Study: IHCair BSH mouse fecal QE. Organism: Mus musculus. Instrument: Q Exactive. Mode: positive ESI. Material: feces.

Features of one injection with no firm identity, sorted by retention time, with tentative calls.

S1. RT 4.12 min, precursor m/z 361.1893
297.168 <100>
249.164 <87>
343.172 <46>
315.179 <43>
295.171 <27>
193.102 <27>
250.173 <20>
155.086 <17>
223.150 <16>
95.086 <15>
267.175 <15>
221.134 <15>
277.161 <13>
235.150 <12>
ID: Fragments with one fitting formula: 155.086 C12H11+, 95.086 C7H11+. No formula scored well. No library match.

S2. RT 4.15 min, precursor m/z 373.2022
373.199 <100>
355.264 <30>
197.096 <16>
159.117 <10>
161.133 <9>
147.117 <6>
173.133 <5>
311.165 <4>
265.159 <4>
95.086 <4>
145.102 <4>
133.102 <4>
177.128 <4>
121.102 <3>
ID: Fragments with one fitting formula: 173.133 C13H17+, 161.133 C12H17+, 159.117 C12H15+, 147.117 C11H15+, 145.102 C11H13+, 133.102 C10H13+, 121.102 C9H13+, 95.086 C7H11+. No formula scored well. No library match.

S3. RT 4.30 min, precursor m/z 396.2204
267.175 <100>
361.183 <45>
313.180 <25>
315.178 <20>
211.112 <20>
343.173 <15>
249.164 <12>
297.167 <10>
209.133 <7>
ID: C21H34NO4S+; most likely C21H30O4S as [M+NH4]+. No structure assigned.
Assigned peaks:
- 209.133 = C16H17+
- 211.112 = C15H15O+
- 249.164 = C19H21+
- 267.175 = C19H23O+
- 297.167 = C20H25S+
- 313.180 = C20H25O3+
- 315.178 = C20H27OS+
- 343.173 = C21H27O2S+
- 361.183 = C21H29O3S+

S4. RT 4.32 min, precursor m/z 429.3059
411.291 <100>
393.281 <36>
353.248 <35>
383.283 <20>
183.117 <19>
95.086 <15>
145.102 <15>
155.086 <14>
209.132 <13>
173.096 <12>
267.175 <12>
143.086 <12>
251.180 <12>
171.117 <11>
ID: Fragments with one fitting formula: 171.117 C13H15+, 155.086 C12H11+, 145.102 C11H13+, 143.086 C11H11+, 95.086 C7H11+. No formula scored well. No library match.

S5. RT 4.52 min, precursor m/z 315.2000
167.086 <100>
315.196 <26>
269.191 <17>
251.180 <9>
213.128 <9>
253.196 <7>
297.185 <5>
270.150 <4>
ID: Formula candidates: C17H31O3S+ (score 0.11, explains 40%). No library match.

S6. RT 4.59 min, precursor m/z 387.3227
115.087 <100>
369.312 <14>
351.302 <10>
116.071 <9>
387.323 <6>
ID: Tentatively 3-hydroxyhexadecanoyl ornithine, CCCCCCCCCCCCCC(O)CC(=O)NC(CCCN)C(=O)O or a related isomer (C21H42N2O4, [M+H]+). Class: Carboxylic acids and derivatives.
Candidates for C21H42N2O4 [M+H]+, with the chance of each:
- 3-hydroxyhexadecanoyl ornithine, CCCCCCCCCCCCCC(O)CC(=O)NC(CCCN)C(=O)O: 62%
- none of these: 38%
Assigned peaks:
- 115.087 = C5H11N2O+
- 116.071 = C5H10NO2+
- 351.302 = C21H39N2O2+
- 369.312 = C21H41N2O3+
- 387.323 = C21H43N2O4+ precursor

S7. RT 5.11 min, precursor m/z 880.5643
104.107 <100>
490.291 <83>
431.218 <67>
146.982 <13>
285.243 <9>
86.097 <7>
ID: Fragments with one fitting formula: 104.107 C5H14NO+, 86.097 C5H12N+. Possible markers: 104.107 (choline). No formula scored well. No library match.

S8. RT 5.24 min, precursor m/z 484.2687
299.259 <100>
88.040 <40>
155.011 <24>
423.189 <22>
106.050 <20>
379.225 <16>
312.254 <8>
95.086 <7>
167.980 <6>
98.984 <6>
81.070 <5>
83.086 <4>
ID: A weak lead: LPS 15:0, C21H42NO9P, [M+H]+.
Assigned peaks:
- 81.070 = C6H9+
- 83.086 = C6H11+
- 88.040 = C3H6NO2+
- 95.086 = C7H11+
- 98.984 = H4O4P+
- 106.050 = C3H8NO3+
- 155.011 = C3H8O5P+
- 299.259 = C18H35O3+
- 312.254 = C18H34NO3+
- 379.225 = C18H36O6P+
